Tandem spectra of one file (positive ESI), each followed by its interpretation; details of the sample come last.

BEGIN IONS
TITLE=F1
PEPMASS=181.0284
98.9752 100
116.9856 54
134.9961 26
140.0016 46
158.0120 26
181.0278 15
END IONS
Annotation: Probably not a sample metabolite as such: calcium adduct ion, CaC6H9N2O2+. Confidence 0.89. RT 4.8 min.

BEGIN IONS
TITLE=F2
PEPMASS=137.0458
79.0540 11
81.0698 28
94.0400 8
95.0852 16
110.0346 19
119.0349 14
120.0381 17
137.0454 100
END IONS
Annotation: Losses from the precursor: H2O to 119.0349, HCN to 110.0346, HNCO to 94.0400. Ion formula C5H5N4O+; adduct and structure open. A better scan would help confirm this. RT 4.8 min.

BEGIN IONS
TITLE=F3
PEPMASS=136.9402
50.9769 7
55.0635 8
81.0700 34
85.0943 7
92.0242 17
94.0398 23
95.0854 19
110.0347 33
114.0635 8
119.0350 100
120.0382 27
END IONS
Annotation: Formula: undetermined. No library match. RT 4.8 min.

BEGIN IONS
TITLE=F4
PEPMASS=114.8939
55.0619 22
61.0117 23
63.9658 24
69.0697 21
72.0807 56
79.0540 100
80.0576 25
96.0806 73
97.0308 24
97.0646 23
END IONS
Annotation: Formula: undetermined. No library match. RT 4.8 min.

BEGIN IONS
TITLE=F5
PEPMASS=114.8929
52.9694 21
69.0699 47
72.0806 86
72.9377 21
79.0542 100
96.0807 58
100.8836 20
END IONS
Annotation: Formula: undetermined. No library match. RT 4.8 min.

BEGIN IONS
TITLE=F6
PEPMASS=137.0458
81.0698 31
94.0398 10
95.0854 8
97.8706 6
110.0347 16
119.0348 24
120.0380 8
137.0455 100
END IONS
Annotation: Losses from the precursor: H2O to 119.0348, HCN to 110.0347, HNCO to 94.0398. Tentatively Hypoxanthine, Oc1ncnc2nc[nH]c12 (C5H4N4O, [M+H]+). RT 4.9 min.

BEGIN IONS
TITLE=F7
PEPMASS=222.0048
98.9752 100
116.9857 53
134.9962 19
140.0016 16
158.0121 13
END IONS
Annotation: Probably not a sample metabolite as such: calcium adduct ion, CaC6H9NO4Na+. Confidence 0.94. RT 4.9 min.

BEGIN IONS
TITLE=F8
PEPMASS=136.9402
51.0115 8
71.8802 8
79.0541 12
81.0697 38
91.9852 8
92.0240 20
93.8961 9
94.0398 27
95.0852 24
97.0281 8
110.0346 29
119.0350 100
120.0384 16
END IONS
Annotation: Formula: undetermined. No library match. RT 4.9 min.

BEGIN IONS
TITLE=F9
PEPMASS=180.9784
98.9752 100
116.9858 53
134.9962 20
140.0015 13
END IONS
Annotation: Likely inorganic or metal-containing ion. Confidence 0.80. RT 4.9 min.

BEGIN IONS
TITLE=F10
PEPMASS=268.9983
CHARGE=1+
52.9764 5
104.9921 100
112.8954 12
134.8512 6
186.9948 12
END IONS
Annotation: Probably not a sample metabolite as such: salt cluster ion, C6H9O6Na4+. A better scan would help confirm this. Confidence 0.95. RT 4.9 min.

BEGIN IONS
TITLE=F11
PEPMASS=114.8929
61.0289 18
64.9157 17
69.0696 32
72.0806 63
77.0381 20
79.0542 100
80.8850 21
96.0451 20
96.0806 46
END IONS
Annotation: Formula: undetermined. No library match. RT 4.9 min.

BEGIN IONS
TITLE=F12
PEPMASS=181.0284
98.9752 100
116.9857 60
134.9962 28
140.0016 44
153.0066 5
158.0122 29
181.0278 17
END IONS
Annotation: Probably not a sample metabolite as such: calcium adduct ion, CaC6H9N2O2+. Confidence 0.89. RT 4.9 min.

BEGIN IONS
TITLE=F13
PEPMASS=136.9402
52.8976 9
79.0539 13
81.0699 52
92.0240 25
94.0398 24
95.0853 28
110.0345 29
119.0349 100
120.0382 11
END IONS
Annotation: Formula: undetermined. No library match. RT 5.0 min.

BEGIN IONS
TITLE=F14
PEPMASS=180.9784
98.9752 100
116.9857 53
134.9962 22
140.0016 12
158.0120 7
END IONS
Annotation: Likely inorganic or metal-containing ion. Confidence 0.80. RT 5.0 min.

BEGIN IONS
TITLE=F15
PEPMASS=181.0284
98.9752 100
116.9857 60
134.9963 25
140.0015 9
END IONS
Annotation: Probably not a sample metabolite as such: calcium adduct ion, CaC6H9N2O2+. Confidence 0.89. RT 5.0 min.

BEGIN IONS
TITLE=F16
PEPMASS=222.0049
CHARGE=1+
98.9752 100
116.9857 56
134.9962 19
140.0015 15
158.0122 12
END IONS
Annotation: Probably not a sample metabolite as such: calcium adduct ion, CaC6H9NO4Na+. Confidence 0.94. RT 5.1 min.

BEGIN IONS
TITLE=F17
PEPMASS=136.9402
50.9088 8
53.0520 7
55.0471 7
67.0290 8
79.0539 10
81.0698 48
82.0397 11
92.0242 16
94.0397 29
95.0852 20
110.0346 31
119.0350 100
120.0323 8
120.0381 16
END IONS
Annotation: Formula: undetermined. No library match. RT 5.1 min.

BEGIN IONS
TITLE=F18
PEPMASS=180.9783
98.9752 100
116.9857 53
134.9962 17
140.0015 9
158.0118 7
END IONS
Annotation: Likely inorganic or metal-containing ion. Confidence 0.80. RT 5.1 min.

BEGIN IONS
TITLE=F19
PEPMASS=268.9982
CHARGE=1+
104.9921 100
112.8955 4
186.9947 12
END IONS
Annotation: Probably not a sample metabolite as such: salt cluster ion, C6H9O6Na4+. Confidence 0.97. RT 5.1 min.

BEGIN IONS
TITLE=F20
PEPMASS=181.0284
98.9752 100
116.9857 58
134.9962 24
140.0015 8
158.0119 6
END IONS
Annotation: Probably not a sample metabolite as such: calcium adduct ion, CaC6H9N2O2+. Confidence 0.89. RT 5.1 min.

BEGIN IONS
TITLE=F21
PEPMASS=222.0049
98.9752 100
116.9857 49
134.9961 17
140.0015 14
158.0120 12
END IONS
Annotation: Probably not a sample metabolite as such: calcium adduct ion, CaC6H9NO4Na+. Confidence 0.94. RT 5.1 min.

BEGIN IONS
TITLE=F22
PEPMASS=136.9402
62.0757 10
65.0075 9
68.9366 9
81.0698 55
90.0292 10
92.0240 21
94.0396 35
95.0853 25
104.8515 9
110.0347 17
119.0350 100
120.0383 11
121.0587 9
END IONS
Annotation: Formula: undetermined. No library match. RT 5.2 min.

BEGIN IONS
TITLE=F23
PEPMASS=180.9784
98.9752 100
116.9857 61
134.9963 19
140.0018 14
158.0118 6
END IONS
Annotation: Likely inorganic or metal-containing ion. Confidence 0.80. RT 5.2 min.

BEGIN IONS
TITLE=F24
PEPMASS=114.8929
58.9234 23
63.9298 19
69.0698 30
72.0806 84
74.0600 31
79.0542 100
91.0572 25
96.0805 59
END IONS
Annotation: Formula: undetermined. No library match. RT 5.2 min.

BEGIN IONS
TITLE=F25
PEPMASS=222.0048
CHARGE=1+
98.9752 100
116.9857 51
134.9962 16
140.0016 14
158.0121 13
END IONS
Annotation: Probably not a sample metabolite as such: calcium adduct ion, CaC6H9NO4Na+. Confidence 0.94. RT 5.2 min.

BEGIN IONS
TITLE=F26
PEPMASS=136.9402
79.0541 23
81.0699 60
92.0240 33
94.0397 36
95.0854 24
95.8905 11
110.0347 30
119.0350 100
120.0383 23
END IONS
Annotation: Formula: undetermined. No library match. RT 5.2 min.

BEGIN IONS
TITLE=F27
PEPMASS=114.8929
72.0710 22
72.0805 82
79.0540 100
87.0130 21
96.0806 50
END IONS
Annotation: Formula: undetermined. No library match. RT 5.3 min.

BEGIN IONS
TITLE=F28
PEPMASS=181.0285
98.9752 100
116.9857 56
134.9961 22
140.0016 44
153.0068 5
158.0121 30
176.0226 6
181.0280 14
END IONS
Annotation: Probably not a sample metabolite as such: calcium adduct ion, CaC6H9N2O2+. Confidence 0.89. RT 5.3 min.

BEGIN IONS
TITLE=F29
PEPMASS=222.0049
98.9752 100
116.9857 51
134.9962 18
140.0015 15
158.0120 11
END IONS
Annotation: Probably not a sample metabolite as such: calcium adduct ion, CaC6H9NO4Na+. Confidence 0.94. RT 5.3 min.

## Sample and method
Acquired on: Thermo Fusion
Sample metadata: run type: standard; method: positive ion mode; material: metabolite standards
Study: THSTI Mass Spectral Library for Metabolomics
Tags: metabolomics, standards
Accession: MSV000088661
